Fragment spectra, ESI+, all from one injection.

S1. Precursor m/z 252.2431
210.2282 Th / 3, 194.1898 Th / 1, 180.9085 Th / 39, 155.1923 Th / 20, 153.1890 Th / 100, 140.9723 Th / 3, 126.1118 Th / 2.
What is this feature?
The ion is C15H30N3+. A better scan would help confirm this. Some main peaks are unassigned, so the spectrum may be mixed. RT 34.9 min.

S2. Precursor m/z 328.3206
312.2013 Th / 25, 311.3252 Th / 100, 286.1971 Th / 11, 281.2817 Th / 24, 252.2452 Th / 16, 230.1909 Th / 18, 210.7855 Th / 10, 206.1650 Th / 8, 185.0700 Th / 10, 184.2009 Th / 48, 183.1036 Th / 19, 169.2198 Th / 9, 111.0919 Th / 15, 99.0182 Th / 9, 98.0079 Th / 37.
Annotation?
Best ion formula, uncertain: C20H42NO2+. Some main peaks are unassigned, so the spectrum may be mixed. RT 34.7 min.

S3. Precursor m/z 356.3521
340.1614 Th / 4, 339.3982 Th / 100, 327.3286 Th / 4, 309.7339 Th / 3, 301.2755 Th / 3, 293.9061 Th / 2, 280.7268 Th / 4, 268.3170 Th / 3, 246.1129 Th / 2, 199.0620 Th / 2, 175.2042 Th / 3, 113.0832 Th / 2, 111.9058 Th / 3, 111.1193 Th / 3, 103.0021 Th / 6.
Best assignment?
Best ion formula, uncertain: C22H46NO2+. Some main peaks are unassigned, so the spectrum may be mixed. RT 34.9 min.

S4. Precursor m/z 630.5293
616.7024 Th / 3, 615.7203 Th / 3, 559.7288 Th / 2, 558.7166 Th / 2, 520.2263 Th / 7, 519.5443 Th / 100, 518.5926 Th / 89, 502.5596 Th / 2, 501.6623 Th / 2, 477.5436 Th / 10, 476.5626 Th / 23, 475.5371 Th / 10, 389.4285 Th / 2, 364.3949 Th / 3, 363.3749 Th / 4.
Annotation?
Reads as inorganic or metal-containing ion. A better scan would help confirm this. RT 34.9 min.

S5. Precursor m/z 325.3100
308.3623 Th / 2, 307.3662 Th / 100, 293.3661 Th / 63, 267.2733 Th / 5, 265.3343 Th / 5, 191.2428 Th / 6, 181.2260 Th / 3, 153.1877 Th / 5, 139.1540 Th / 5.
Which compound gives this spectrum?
The ion is C21H41O2+. A better scan would help confirm this. Some main peaks are unassigned, so the spectrum may be mixed. RT 34.9 min.

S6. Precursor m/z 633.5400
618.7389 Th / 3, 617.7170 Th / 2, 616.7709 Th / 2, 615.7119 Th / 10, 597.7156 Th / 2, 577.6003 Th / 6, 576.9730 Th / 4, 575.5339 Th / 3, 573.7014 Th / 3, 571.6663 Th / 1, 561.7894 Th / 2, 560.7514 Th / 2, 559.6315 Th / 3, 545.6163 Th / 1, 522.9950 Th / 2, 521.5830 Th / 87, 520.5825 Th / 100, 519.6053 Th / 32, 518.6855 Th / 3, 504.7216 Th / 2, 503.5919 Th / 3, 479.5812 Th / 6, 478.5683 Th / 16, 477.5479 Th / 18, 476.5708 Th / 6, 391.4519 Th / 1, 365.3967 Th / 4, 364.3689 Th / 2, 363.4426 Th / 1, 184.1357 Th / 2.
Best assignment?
Reads as inorganic or metal-containing ion. RT 35.0 min.

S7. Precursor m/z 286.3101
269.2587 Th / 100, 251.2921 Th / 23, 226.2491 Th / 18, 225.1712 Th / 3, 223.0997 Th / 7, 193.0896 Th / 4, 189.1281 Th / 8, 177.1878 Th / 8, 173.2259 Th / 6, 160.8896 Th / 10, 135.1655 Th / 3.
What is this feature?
Best ion formula, uncertain: C18H40NO+. A better scan would help confirm this. Some main peaks are unassigned, so the spectrum may be mixed. RT 34.8 min.

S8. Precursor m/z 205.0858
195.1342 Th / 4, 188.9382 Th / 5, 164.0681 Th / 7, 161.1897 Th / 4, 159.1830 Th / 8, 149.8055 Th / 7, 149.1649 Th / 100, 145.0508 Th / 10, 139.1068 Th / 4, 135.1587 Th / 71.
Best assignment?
Best ion formula, uncertain: C12H13O3+. A better scan would help confirm this. Some main peaks are unassigned, so the spectrum may be mixed. RT 34.5 min.

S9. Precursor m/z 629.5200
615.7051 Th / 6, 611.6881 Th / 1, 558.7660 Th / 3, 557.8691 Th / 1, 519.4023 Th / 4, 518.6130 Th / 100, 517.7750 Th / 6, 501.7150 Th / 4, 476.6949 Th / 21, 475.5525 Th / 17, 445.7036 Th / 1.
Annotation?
Reads as inorganic or metal-containing ion. RT 34.7 min.

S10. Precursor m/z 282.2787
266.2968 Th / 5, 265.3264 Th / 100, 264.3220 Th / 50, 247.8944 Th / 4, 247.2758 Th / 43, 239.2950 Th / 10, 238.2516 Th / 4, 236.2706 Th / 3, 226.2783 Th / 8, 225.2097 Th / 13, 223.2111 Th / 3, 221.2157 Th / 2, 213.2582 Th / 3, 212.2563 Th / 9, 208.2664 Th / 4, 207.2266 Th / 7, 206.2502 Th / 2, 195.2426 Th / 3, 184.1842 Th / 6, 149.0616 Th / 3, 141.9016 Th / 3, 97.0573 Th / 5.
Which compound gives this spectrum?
Best ion formula, uncertain: C18H36NO+. Some main peaks are unassigned, so the spectrum may be mixed. RT 34.9 min.

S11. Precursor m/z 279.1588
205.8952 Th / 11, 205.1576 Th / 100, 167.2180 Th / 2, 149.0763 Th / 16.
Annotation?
Best ion formula, uncertain: C16H23O4+. A better scan would help confirm this. RT 35.1 min.

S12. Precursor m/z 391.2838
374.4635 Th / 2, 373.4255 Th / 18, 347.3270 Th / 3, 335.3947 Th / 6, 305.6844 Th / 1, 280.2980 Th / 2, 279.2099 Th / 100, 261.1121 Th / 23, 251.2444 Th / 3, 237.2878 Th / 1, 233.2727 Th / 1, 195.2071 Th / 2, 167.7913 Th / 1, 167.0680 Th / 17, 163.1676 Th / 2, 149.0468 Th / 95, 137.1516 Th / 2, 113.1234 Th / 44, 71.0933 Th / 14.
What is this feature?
Best ion formula, uncertain: C24H39O4+. Some main peaks are unassigned, so the spectrum may be mixed. RT 35.1 min.

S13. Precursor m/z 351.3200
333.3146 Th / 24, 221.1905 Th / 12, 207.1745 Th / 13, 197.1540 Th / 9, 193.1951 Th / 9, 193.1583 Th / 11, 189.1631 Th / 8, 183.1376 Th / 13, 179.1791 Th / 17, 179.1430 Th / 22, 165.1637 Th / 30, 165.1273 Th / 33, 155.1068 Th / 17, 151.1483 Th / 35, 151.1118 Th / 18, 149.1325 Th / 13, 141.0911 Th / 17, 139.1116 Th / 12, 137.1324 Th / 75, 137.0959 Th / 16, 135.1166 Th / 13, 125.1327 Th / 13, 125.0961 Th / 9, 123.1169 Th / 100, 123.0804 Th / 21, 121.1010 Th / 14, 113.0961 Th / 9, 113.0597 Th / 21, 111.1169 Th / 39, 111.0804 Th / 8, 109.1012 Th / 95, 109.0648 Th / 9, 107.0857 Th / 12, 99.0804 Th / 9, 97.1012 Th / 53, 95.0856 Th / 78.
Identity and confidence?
Fragments with one fitting formula: 151.1483 C11H19+, 151.1118 C10H15O+, 149.1325 C11H17+, 141.0911 C8H13O2+, 137.1324 C10H17+, 135.1166 C10H15+, 125.1327 C9H17+, 125.0961 C8H13O+, 123.1169 C9H15+, 121.1010 C9H13+, 113.0961 C7H13O+, 113.0597 C6H9O2+, 111.1169 C8H15+, 109.1012 C8H13+, 109.0648 C7H9O+, 107.0857 C8H11+, 99.0804 C6H11O+, 97.1012 C7H13+, 95.0856 C7H11+. RT 34.4 min.

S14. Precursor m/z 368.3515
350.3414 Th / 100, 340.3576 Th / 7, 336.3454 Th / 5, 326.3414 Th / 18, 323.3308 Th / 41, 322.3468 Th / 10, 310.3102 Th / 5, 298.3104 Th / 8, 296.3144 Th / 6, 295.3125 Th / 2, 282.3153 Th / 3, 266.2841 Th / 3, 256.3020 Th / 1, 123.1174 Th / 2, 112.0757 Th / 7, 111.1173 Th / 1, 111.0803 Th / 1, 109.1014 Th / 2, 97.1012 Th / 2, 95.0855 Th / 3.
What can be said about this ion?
Best ion formula, uncertain: C23H46NO2+. A better scan would help confirm this. RT 34.9 min.
Peaks:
  350.3414 C23H44NO+ (H2O lost)
  340.3576 C22H46NO+ (CO lost)
  326.3414 C21H44NO+ (C2H2O lost)
  323.3308 C22H43O+ (CH3NO lost)
  322.3468 C22H44N+ (CH2O2 lost)
  310.3102 C20H40NO+ (C3H6O lost)
  298.3104 C19H40NO+ (C4H6O lost)

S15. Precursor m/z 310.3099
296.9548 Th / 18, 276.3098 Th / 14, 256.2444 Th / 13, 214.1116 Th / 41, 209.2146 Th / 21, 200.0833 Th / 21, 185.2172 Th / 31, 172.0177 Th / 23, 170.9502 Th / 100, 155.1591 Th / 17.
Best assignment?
Best ion formula, uncertain: C20H40NO+. A better scan would help confirm this. Some main peaks are unassigned, so the spectrum may be mixed. RT 34.8 min.

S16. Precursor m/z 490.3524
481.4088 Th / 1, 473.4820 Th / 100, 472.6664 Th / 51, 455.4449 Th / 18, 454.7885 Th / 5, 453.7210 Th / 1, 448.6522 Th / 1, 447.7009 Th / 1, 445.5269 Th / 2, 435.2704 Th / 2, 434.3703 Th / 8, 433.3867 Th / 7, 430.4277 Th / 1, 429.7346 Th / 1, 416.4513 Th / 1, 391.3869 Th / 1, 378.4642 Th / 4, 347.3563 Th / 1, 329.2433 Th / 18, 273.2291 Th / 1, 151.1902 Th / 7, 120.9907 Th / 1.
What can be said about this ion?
Best ion formula, uncertain: C29H48NO5+. A better scan would help confirm this. Some main peaks are unassigned, so the spectrum may be mixed. RT 35.1 min.

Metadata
Organism or sample type: Homo sapiens
Acquired on: LTQ Orbitrap Velos
Study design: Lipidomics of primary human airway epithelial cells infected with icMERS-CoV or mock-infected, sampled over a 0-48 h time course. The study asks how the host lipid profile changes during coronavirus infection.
Run details: time: 12 h; method: lipidomics LC-MS/MS positive mode, HSS T3 column, LTQ Orbitrap Velos; material: primary human airway epithelial cells; treatment: icMERS-CoV infection
Dataset: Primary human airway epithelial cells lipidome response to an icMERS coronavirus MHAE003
